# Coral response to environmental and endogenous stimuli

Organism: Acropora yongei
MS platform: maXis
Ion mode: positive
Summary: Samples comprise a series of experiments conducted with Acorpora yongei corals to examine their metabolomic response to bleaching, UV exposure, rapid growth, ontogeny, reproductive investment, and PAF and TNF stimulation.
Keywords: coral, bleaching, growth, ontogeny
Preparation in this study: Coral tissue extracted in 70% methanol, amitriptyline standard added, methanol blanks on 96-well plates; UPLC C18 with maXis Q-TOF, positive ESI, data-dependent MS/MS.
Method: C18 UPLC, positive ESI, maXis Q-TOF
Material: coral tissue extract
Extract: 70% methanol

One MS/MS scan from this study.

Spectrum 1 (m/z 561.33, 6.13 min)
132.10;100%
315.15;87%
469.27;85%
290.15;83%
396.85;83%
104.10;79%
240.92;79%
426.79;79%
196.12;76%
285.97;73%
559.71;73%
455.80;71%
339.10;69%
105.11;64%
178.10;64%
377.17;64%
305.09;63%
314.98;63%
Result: Tentative composition C29H45N4O7+. The call may need more than this one scan. Estimated probability 0.54.
